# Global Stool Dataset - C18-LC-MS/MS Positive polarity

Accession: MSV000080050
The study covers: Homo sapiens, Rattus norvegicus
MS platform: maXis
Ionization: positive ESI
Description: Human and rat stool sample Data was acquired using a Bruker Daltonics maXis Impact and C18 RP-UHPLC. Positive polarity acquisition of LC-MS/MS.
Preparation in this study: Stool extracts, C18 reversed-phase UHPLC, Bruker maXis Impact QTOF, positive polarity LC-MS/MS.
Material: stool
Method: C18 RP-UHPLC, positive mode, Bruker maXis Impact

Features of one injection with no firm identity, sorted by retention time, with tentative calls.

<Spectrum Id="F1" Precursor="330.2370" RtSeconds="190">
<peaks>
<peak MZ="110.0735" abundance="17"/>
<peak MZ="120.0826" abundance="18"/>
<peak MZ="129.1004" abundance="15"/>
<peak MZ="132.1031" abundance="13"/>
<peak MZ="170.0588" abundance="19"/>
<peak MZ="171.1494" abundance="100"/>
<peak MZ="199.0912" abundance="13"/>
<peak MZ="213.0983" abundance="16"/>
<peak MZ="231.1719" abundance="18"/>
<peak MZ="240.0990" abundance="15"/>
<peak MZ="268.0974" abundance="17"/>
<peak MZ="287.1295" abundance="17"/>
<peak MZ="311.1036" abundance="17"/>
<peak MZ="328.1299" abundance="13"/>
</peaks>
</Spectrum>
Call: Ion formula C16H32N3O4+; adduct and structure open. A better scan would help confirm this. Much of the strong signal is not assigned to this ion.

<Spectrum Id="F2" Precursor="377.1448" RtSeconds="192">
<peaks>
<peak MZ="110.0691" abundance="5"/>
<peak MZ="156.0642" abundance="5" label="C7H10NO3+"/>
<peak MZ="172.0867" abundance="27" label="C10H10N3+"/>
<peak MZ="198.0665" abundance="6"/>
<peak MZ="200.0791" abundance="5"/>
<peak MZ="216.0765" abundance="11" label="C11H10N3O2+ (C6H11NO4 lost)"/>
<peak MZ="223.1066" abundance="6" label="C11H15N2O3+ (C6H6N2O3 lost)"/>
<peak MZ="233.1654" abundance="21"/>
<peak MZ="243.0874" abundance="100" label="C12H11N4O2+ (*n1c2nc(=O)[nH]c(=O)c-2nc2cc(C)c(C)cc21)"/>
<peak MZ="244.0908" abundance="12"/>
<peak MZ="279.1682" abundance="5"/>
<peak MZ="359.1308" abundance="6"/>
<peak MZ="375.1616" abundance="6"/>
<peak MZ="377.1454" abundance="46" label="precursor"/>
</peaks>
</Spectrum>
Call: Likely Riboflavin, Cc1cc2nc3c(=O)[nH]c(=O)nc-3n(CC(O)C(O)C(O)CO)c2cc1C (C17H20N4O6, [M+H]+).
Chance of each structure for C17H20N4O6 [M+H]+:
Riboflavin, Cc1cc2nc3c(=O)[nH]c(=O)nc-3n(CC(O)C(O)C(O)CO)c2cc1C 0.88
other 0.12

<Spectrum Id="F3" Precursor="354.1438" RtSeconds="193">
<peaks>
<peak MZ="130.0645" abundance="66" label="C9H8N+"/>
<peak MZ="134.0598" abundance="30" label="C8H8NO+"/>
<peak MZ="150.0537" abundance="100" label="C8H8NO2+"/>
<peak MZ="152.0702" abundance="65" label="C8H10NO2+"/>
<peak MZ="163.0857" abundance="52" label="C9H11N2O+ (C10H9NO3 lost)"/>
<peak MZ="181.1678" abundance="31"/>
<peak MZ="225.0868" abundance="37" label="C10H13N2O4+ (C9H7N lost)"/>
<peak MZ="249.1012" abundance="26" label="C16H13N2O+ (C3H7NO3 lost)"/>
<peak MZ="267.1117" abundance="23" label="C16H15N2O2+ (C3H5NO2 lost)"/>
<peak MZ="275.1156" abundance="23" label="C18H15N2O+ (CH5NO3 lost)"/>
<peak MZ="281.1255" abundance="30"/>
<peak MZ="293.1263" abundance="20" label="C18H17N2O2+ (CH3NO2 lost)"/>
<peak MZ="321.0867" abundance="49"/>
<peak MZ="339.0981" abundance="25"/>
</peaks>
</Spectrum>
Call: Likely formula C19H19N3O4 ([M+H]+, ion C19H20N3O4+).
Chance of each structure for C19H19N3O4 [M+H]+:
Cc1ncc(CO)c(C2NC(C(=O)O)Cc3c2[nH]c2ccccc32)c1O 0.46
Cc1ncc(CO)c(C=NC(Cc2c[nH]c3ccccc23)C(=O)O)c1O 0.09
O=C(O)C1=CC(=CC=NC(Cc2c[nH]c3ccccc23)C(=O)O)CCN1 0.03
other 0.42

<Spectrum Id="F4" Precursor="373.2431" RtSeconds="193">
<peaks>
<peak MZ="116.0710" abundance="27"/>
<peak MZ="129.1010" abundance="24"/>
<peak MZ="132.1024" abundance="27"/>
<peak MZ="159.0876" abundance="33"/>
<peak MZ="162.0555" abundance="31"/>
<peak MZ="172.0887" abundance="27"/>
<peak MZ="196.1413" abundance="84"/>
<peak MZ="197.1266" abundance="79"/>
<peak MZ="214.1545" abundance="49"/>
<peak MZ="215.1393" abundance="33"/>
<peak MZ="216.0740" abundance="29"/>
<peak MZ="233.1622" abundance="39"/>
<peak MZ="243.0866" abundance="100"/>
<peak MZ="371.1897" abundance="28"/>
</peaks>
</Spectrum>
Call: Ion formula C17H33N4O5+; adduct and structure open. A better scan would help confirm this.

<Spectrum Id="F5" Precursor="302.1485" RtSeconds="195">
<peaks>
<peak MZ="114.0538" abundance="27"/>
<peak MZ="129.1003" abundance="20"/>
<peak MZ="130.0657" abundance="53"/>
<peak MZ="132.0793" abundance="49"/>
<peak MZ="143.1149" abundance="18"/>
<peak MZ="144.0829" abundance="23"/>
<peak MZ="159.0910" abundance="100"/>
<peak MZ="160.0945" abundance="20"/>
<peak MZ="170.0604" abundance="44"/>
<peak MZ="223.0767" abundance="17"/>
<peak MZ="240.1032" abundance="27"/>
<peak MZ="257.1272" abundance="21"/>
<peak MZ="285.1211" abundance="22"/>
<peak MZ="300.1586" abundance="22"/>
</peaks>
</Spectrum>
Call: Likely formula C16H19N3O3 ([M+H]+, ion C16H20N3O3+).

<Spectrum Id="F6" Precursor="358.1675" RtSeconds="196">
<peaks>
<peak MZ="135.0801" abundance="5" label="C9H11O+"/>
<peak MZ="139.0555" abundance="3"/>
<peak MZ="151.0575" abundance="3" label="C9H11S+"/>
<peak MZ="153.0900" abundance="13" label="C9H13O2+"/>
<peak MZ="177.0726" abundance="4" label="C11H13S+ (C6H15NO5 lost)"/>
<peak MZ="200.1389" abundance="3"/>
<peak MZ="206.0820" abundance="5"/>
<peak MZ="312.1610" abundance="14" label="C16H26NO3S+ (CH2O2 lost)"/>
<peak MZ="321.0877" abundance="5"/>
<peak MZ="322.1472" abundance="3" label="C17H24NO3S+ (2 H2O lost)"/>
<peak MZ="339.0952" abundance="4"/>
<peak MZ="340.1568" abundance="32" label="C17H26NO4S+ (H2O lost)"/>
<peak MZ="341.1591" abundance="5"/>
<peak MZ="358.1674" abundance="100" label="precursor"/>
</peaks>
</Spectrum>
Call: Best ion formula, uncertain: C17H28NO5S+.

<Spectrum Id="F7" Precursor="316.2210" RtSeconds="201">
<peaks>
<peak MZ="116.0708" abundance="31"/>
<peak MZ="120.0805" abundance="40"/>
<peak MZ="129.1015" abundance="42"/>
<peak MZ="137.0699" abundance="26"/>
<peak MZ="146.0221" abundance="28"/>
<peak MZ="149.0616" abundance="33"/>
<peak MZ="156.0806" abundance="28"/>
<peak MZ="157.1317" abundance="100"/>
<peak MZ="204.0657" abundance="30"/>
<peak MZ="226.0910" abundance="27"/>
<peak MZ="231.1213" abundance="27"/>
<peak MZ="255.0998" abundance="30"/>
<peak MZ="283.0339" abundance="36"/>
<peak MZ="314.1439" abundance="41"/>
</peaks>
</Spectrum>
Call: Best ion formula, uncertain: C15H30N3O4+. A better scan would help confirm this. Much of the strong signal is not assigned to this ion.

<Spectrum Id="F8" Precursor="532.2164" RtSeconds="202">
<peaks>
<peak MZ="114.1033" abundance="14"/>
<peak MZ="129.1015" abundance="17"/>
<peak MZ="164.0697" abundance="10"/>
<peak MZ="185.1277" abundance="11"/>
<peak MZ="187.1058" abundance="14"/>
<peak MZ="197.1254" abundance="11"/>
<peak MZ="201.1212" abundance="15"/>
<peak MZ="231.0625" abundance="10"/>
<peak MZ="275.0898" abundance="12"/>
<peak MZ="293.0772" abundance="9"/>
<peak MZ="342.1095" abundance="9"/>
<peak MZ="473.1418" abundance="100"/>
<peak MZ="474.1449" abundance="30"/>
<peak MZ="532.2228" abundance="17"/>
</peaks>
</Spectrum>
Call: Precursor loses C3H9N to 473.1418.

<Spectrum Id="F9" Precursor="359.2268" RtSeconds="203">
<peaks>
<peak MZ="110.0717" abundance="19" label="C5H8N3+"/>
<peak MZ="138.0903" abundance="32" label="C8H12NO+"/>
<peak MZ="141.1017" abundance="47" label="C7H13N2O+"/>
<peak MZ="155.1175" abundance="71" label="C8H15N2O+"/>
<peak MZ="166.0823" abundance="27" label="C4H12N3O4+ (C12H19NO lost)"/>
<peak MZ="173.0898" abundance="20"/>
<peak MZ="182.1270" abundance="21"/>
<peak MZ="183.1121" abundance="74" label="C9H15N2O2+ (C7H16N2O3 lost)"/>
<peak MZ="200.1384" abundance="100" label="C9H18N3O2+ (C7H13NO3 lost)"/>
<peak MZ="201.1243" abundance="56"/>
<peak MZ="255.1676" abundance="26"/>
<peak MZ="256.1718" abundance="19"/>
<peak MZ="321.0826" abundance="26"/>
<peak MZ="339.1013" abundance="25"/>
</peaks>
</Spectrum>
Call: [M+H]+ of C16H30N4O5; a weak lead is Asn-Ile-Leu, CCC(C)C(NC(=O)C(N)CC(N)=O)C(=O)NC(CC(C)C)C(=O)O or something close to it. A better scan would help confirm this.

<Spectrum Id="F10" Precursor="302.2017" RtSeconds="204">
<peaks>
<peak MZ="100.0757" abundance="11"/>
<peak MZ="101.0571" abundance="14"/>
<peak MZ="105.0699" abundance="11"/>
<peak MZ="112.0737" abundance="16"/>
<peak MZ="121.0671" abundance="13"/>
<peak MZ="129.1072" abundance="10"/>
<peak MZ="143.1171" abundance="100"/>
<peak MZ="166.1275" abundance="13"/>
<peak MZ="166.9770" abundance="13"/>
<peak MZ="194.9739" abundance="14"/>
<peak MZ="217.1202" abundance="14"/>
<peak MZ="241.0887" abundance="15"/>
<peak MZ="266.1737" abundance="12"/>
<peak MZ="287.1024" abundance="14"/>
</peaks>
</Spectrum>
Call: By mass alone: 100.0757 C5H10NO+.

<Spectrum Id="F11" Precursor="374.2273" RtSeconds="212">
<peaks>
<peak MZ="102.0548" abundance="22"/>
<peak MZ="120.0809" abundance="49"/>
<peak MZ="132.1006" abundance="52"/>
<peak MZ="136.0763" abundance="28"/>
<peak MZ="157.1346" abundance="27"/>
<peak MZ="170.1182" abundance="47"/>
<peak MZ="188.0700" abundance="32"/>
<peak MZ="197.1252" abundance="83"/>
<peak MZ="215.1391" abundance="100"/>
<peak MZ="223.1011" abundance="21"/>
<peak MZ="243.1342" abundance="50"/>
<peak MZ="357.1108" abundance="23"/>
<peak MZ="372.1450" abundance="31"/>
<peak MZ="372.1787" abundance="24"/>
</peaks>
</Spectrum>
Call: Best ion formula, uncertain: C17H32N3O6+.

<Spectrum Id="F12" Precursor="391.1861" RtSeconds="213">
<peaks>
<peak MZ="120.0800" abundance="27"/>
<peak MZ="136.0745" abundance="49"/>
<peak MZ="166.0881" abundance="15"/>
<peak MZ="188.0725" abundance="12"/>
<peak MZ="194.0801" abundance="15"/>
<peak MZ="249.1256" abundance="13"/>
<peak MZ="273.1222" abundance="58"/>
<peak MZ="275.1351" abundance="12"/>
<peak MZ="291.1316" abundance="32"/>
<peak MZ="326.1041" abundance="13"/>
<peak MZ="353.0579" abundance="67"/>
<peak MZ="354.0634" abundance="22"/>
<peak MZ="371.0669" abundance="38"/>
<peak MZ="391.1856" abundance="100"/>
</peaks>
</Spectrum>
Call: By mass alone: 120.0800 C8H10N+.

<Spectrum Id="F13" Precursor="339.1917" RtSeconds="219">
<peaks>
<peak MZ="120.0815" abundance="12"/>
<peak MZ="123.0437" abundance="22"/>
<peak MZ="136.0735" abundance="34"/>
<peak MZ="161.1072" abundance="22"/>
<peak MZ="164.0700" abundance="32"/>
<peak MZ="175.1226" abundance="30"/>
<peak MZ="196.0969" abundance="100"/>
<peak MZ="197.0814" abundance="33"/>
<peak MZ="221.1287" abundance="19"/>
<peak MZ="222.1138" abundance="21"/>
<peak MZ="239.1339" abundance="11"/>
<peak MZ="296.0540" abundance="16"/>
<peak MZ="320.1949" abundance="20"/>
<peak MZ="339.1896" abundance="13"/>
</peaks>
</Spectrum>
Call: By mass alone: 161.1072 C10H13N2+, 123.0437 C7H7O2+.

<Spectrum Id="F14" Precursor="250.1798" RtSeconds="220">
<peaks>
<peak MZ="107.0509" abundance="16"/>
<peak MZ="108.0452" abundance="8"/>
<peak MZ="110.0691" abundance="10"/>
<peak MZ="120.0433" abundance="8" label="C7H6NO+ (C8H18O lost)"/>
<peak MZ="131.0469" abundance="14"/>
<peak MZ="133.0249" abundance="8"/>
<peak MZ="134.0602" abundance="12" label="C8H8NO+ (C7H16O lost)"/>
<peak MZ="146.0239" abundance="18"/>
<peak MZ="150.1270" abundance="100" label="C10H16N+ (C5H8O2 lost)"/>
<peak MZ="162.0540" abundance="25"/>
<peak MZ="176.0718" abundance="8"/>
<peak MZ="190.0485" abundance="10"/>
<peak MZ="232.0602" abundance="12"/>
<peak MZ="250.1811" abundance="11" label="precursor"/>
</peaks>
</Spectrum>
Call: Likely formula C15H23NO2 ([M+H]+, ion C15H24NO2+).

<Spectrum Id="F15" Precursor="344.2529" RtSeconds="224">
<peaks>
<peak MZ="120.0792" abundance="12"/>
<peak MZ="129.1022" abundance="11" label="C6H13N2O+"/>
<peak MZ="132.1008" abundance="14" label="C6H14NO2+"/>
<peak MZ="154.1198" abundance="13"/>
<peak MZ="185.1638" abundance="100" label="C10H21N2O+ (C7H13NO3 lost)"/>
<peak MZ="186.1661" abundance="16"/>
<peak MZ="201.0882" abundance="11"/>
<peak MZ="231.1681" abundance="12"/>
<peak MZ="245.1845" abundance="29" label="C12H25N2O3+ (C5H9NO lost)"/>
<peak MZ="254.0837" abundance="14"/>
<peak MZ="267.0606" abundance="29"/>
<peak MZ="271.0949" abundance="11"/>
<peak MZ="329.1489" abundance="11"/>
<peak MZ="342.1693" abundance="14"/>
</peaks>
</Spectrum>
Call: Best ion formula, uncertain: C17H34N3O4+. A better scan would help confirm this.
Chance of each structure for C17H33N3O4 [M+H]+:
Val-Ile-Ile, CCC(C)C(NC(=O)C(NC(=O)C(N)C(C)C)C(C)CC)C(=O)O 0.14
Val-Ile-Leu, CCC(C)C(NC(=O)C(N)C(C)C)C(=O)NC(CC(C)C)C(=O)O 0.09
Val-Leu-Ile, CCC(C)C(NC(=O)C(CC(C)C)NC(=O)C(N)C(C)C)C(=O)O 0.04
Ile-Val-Leu, CCC(C)C(N)C(=O)NC(C(=O)NC(CC(C)C)C(=O)O)C(C)C 0.04
Leu-Val-Ile, CCC(C)C(NC(=O)C(NC(=O)C(N)CC(C)C)C(C)C)C(=O)O 0.03
other 0.66

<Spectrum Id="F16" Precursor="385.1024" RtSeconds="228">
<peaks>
<peak MZ="146.0229" abundance="14"/>
<peak MZ="162.0548" abundance="9" label="C9H8NO2+"/>
<peak MZ="164.0334" abundance="9" label="C8H6NO3+"/>
<peak MZ="188.0690" abundance="11" label="C11H10NO2+ (C8H7NO5 lost)"/>
<peak MZ="214.0495" abundance="100" label="C12H8NO3+ (C7H9NO4 lost)"/>
<peak MZ="215.0531" abundance="10"/>
<peak MZ="232.0594" abundance="58" label="C12H10NO4+ (C7H7NO3 lost)"/>
<peak MZ="233.0677" abundance="11" label="C12H11NO4+•"/>
<peak MZ="331.0701" abundance="23" label="C19H11N2O4+ (3 H2O lost)"/>
<peak MZ="349.0817" abundance="25" label="C19H13N2O5+ (2 H2O lost)"/>
<peak MZ="367.0916" abundance="46" label="C19H15N2O6+ (H2O lost)"/>
<peak MZ="368.1478" abundance="53"/>
<peak MZ="369.1524" abundance="16"/>
<peak MZ="385.1032" abundance="15" label="precursor"/>
</peaks>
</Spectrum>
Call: Best ion formula, uncertain: C19H17N2O7+.

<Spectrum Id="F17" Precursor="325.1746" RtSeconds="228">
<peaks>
<peak MZ="120.0434" abundance="9" label="C7H6NO+"/>
<peak MZ="120.0802" abundance="10" label="C8H10N+"/>
<peak MZ="124.0753" abundance="9" label="C7H10NO+"/>
<peak MZ="126.0915" abundance="26" label="C7H12NO+ (C9H13NO4 lost)"/>
<peak MZ="136.0753" abundance="93" label="C8H10NO+ (C8H15NO4 lost)"/>
<peak MZ="137.0575" abundance="19"/>
<peak MZ="137.0768" abundance="11"/>
<peak MZ="148.0394" abundance="43" label="C8H6NO2+ (C8H19NO3 lost)"/>
<peak MZ="164.0694" abundance="100" label="C9H10NO2+ (C7H15NO3 lost)"/>
<peak MZ="165.0542" abundance="16" label="C9H9O3+ (C7H16N2O2 lost)"/>
<peak MZ="165.0741" abundance="25"/>
<peak MZ="166.0525" abundance="13" label="C11H6N2+•"/>
<peak MZ="182.0796" abundance="36" label="C9H12NO3+ (C7H13NO2 lost)"/>
<peak MZ="222.1125" abundance="17" label="C12H16NO3+ (C4H9NO2 lost)"/>
</peaks>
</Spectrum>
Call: Best ion formula, uncertain: C16H25N2O5+. The call may need more than this one scan.

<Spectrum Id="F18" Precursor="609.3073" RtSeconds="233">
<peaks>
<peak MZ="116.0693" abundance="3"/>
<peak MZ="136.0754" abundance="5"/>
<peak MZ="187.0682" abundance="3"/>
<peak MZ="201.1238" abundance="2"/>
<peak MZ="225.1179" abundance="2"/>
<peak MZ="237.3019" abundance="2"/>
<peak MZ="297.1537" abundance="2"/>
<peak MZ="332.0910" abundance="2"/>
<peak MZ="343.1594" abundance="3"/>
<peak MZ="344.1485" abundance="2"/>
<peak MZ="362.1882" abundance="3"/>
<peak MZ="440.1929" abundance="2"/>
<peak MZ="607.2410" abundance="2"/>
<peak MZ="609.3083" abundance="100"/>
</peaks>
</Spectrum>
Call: Best ion formula, uncertain: C26H50NaO14+. This ion alone may not settle the call.

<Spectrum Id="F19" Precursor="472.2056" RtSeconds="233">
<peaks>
<peak MZ="110.0707" abundance="8" label="C5H8N3+"/>
<peak MZ="120.0795" abundance="10" label="C8H10N+"/>
<peak MZ="129.0997" abundance="6"/>
<peak MZ="138.0910" abundance="14" label="C8H12NO+"/>
<peak MZ="163.0390" abundance="6" label="C9H7O3+"/>
<peak MZ="243.1298" abundance="13"/>
<peak MZ="295.1055" abundance="7" label="C17H15N2O3+ (C7H15NO4 lost)"/>
<peak MZ="299.1025" abundance="63" label="C16H15N2O4+ (C8H15NO3 lost)"/>
<peak MZ="300.1048" abundance="21"/>
<peak MZ="303.0952" abundance="6" label="C15H15N2O5+ (C9H15NO2 lost)"/>
<peak MZ="317.1123" abundance="100" label="C16H17N2O5+ (C8H13NO2 lost)"/>
<peak MZ="318.1139" abundance="20"/>
<peak MZ="319.1159" abundance="6"/>
<peak MZ="335.1226" abundance="10" label="C16H19N2O6+ (C8H11NO lost)"/>
</peaks>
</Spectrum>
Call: Best ion formula, uncertain: C24H30N3O7+.

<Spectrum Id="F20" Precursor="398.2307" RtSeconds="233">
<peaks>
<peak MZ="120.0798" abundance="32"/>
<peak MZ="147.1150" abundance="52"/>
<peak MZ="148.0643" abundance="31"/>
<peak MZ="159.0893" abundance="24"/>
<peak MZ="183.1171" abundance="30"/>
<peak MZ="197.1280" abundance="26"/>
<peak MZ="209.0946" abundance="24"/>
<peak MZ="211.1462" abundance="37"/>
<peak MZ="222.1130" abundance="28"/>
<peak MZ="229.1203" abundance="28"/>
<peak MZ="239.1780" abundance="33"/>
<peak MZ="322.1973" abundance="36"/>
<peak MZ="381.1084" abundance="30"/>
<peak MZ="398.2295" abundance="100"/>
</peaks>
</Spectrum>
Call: Best ion formula, uncertain: C24H32NO4+. A better scan would help confirm this. Much of the strong signal is not assigned to this ion.

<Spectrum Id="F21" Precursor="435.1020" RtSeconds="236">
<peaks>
<peak MZ="120.0446" abundance="12" label="C7H6NO+"/>
<peak MZ="136.0733" abundance="21"/>
<peak MZ="148.0388" abundance="92" label="C8H6NO2+"/>
<peak MZ="149.0421" abundance="16"/>
<peak MZ="162.0542" abundance="16" label="C9H8NO2+"/>
<peak MZ="166.0487" abundance="100" label="C8H8NO3+"/>
<peak MZ="188.0333" abundance="22" label="C10H6NO3+"/>
<peak MZ="206.0448" abundance="23" label="C10H8NO4+"/>
<peak MZ="224.0539" abundance="48" label="C10H10NO5+"/>
<peak MZ="255.0546" abundance="15"/>
<peak MZ="283.0701" abundance="48" label="C15H11N2O4+ (C4H8O6 lost)"/>
<peak MZ="348.1198" abundance="15"/>
<peak MZ="371.0872" abundance="27" label="C18H15N2O7+ (CH2O2 + H2O lost)"/>
<peak MZ="400.0929" abundance="14"/>
</peaks>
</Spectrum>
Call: Best ion formula, uncertain: C19H19N2O10+.

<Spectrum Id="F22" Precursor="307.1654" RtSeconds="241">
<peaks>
<peak MZ="136.0758" abundance="62" label="C8H10NO+ (C8H13NO3 lost)"/>
<peak MZ="137.0810" abundance="11"/>
<peak MZ="138.0909" abundance="47" label="C8H12NO+ (C8H11NO3 lost)"/>
<peak MZ="150.0884" abundance="11"/>
<peak MZ="152.0685" abundance="9"/>
<peak MZ="164.0698" abundance="100" label="C9H10NO2+ (C7H13NO2 lost)"/>
<peak MZ="165.0997" abundance="10"/>
<peak MZ="174.0664" abundance="11" label="C11H10O2+•"/>
<peak MZ="180.1023" abundance="12" label="C10H14NO2+ (C6H9NO2 lost)"/>
<peak MZ="182.0832" abundance="9"/>
<peak MZ="200.0718" abundance="8"/>
<peak MZ="246.0750" abundance="8"/>
<peak MZ="260.1749" abundance="86"/>
<peak MZ="261.1791" abundance="18"/>
</peaks>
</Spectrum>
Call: Ion formula C16H23N2O4+; adduct and structure open. A better scan would help confirm this.

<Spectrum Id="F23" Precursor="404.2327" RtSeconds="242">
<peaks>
<peak MZ="120.0798" abundance="100" label="C8H10N+"/>
<peak MZ="136.0744" abundance="31" label="C8H10NO+"/>
<peak MZ="142.0839" abundance="16"/>
<peak MZ="144.0803" abundance="33" label="C10H10N+"/>
<peak MZ="147.1123" abundance="17" label="C6H15N2O2+"/>
<peak MZ="162.0904" abundance="14" label="C10H12NO+"/>
<peak MZ="171.1511" abundance="13"/>
<peak MZ="187.1050" abundance="32"/>
<peak MZ="207.1112" abundance="79" label="C11H15N2O2+ (C14H15N lost)"/>
<peak MZ="215.1015" abundance="38"/>
<peak MZ="260.1961" abundance="16"/>
<peak MZ="263.1021" abundance="13"/>
<peak MZ="314.1755" abundance="12" label="C22H22N2+•"/>
<peak MZ="389.1891" abundance="11"/>
</peaks>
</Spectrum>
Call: Best ion formula, uncertain: C25H30N3O2+.

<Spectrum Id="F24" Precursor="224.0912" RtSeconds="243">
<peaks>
<peak MZ="108.0432" abundance="59" label="C6H6NO+ (C5H8O3 lost)"/>
<peak MZ="110.0600" abundance="13" label="C6H8NO+ (C5H6O3 lost)"/>
<peak MZ="123.0002" abundance="10"/>
<peak MZ="126.0584" abundance="10"/>
<peak MZ="136.0387" abundance="100" label="C7H6NO2+ (C4H8O2 lost)"/>
<peak MZ="137.0451" abundance="17"/>
<peak MZ="165.0251" abundance="12"/>
<peak MZ="168.0854" abundance="9"/>
<peak MZ="178.0908" abundance="14"/>
<peak MZ="180.1008" abundance="11" label="C10H14NO2+ (CO2 lost)"/>
<peak MZ="181.1283" abundance="10"/>
<peak MZ="206.0825" abundance="32"/>
<peak MZ="222.0257" abundance="9"/>
<peak MZ="224.0899" abundance="9" label="precursor"/>
</peaks>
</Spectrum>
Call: Likely formula C11H13NO4 ([M+H]+, ion C11H14NO4+).
Chance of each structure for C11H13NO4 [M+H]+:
5-(butanoylamino)-2-hydroxybenzoic acid, CCCC(=O)Nc1ccc(O)c(C(=O)O)c1 0.15
other 0.85

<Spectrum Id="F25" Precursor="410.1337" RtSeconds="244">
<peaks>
<peak MZ="116.0701" abundance="2"/>
<peak MZ="120.0797" abundance="5" label="C8H10N+"/>
<peak MZ="129.1015" abundance="2"/>
<peak MZ="346.1194" abundance="3"/>
<peak MZ="374.1126" abundance="100" label="C21H16N3O4+ (2 H2O lost)"/>
<peak MZ="375.1154" abundance="23"/>
<peak MZ="376.1177" abundance="4"/>
<peak MZ="392.1235" abundance="79" label="C21H18N3O5+ (H2O lost)"/>
<peak MZ="393.1269" abundance="17"/>
<peak MZ="394.1281" abundance="4"/>
<peak MZ="410.1339" abundance="24" label="precursor"/>
</peaks>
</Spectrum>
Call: Best ion formula, uncertain: C21H20N3O6+.

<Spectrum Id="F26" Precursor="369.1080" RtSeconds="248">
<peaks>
<peak MZ="135.0555" abundance="7" label="C7H7N2O+"/>
<peak MZ="147.0580" abundance="7"/>
<peak MZ="180.1004" abundance="7"/>
<peak MZ="200.1025" abundance="7"/>
<peak MZ="202.0863" abundance="6" label="C12H12NO2+ (C7H5NO4 lost)"/>
<peak MZ="219.0755" abundance="11" label="C11H11N2O3+ (C8H6O3 lost)"/>
<peak MZ="231.0744" abundance="18" label="C12H11N2O3+ (C7H6O3 lost)"/>
<peak MZ="333.0855" abundance="100" label="C19H13N2O4+ (2 H2O lost)"/>
<peak MZ="334.0905" abundance="15"/>
<peak MZ="335.0924" abundance="9"/>
<peak MZ="351.0960" abundance="41" label="C19H15N2O5+ (H2O lost)"/>
<peak MZ="352.0991" abundance="12"/>
<peak MZ="367.2164" abundance="10"/>
<peak MZ="369.1067" abundance="13" label="precursor"/>
</peaks>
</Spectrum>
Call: Tentatively CCc1cc(-c2n[nH]c(C(=O)O)c2-c2ccc3c(c2)OCO3)c(O)cc1O (C19H16N2O6, [M+H]+).
Chance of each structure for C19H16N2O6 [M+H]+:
CCc1cc(-c2n[nH]c(C(=O)O)c2-c2ccc3c(c2)OCO3)c(O)cc1O 0.68
other 0.32

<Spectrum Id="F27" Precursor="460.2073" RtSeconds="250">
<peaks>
<peak MZ="126.0897" abundance="4"/>
<peak MZ="177.0547" abundance="3"/>
<peak MZ="271.0595" abundance="9" label="C15H11O5+ (C8H19N3O2 lost)"/>
<peak MZ="271.1051" abundance="2"/>
<peak MZ="281.0911" abundance="8" label="C16H13N2O3+ (C7H17NO4 lost)"/>
<peak MZ="282.0930" abundance="2"/>
<peak MZ="299.1019" abundance="81" label="C16H15N2O4+ (C7H15NO3 lost)"/>
<peak MZ="300.1037" abundance="21"/>
<peak MZ="301.1058" abundance="2"/>
<peak MZ="317.1124" abundance="100" label="C16H17N2O5+ (C7H13NO2 lost)"/>
<peak MZ="318.1144" abundance="18"/>
<peak MZ="319.1164" abundance="3"/>
<peak MZ="442.1940" abundance="2"/>
<peak MZ="460.2064" abundance="6" label="precursor"/>
</peaks>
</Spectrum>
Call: Best ion formula, uncertain: C23H30N3O7+.

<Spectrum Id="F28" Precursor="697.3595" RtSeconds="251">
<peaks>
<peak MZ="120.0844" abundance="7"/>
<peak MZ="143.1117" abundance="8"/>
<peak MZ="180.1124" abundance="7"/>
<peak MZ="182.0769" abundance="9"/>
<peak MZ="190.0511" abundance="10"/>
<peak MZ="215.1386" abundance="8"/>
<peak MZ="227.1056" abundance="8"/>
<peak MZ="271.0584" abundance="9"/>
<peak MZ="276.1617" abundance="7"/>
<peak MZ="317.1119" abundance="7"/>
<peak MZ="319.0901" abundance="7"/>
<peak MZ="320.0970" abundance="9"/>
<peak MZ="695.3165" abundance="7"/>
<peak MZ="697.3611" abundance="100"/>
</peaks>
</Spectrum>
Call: Best ion formula, uncertain: C30H58NaO16+. This ion alone may not settle the call.

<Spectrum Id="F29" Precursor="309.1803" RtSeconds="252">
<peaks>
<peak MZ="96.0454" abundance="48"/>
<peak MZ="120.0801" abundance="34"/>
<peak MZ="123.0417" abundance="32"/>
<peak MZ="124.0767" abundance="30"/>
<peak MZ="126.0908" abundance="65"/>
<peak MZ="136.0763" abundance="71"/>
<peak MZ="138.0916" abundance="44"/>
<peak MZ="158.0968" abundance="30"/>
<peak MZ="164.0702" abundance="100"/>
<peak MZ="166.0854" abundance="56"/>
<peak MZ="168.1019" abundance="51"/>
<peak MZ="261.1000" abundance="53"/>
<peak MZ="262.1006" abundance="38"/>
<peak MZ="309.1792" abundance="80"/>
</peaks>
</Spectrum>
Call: Ion formula C16H25N2O4+; adduct and structure open.
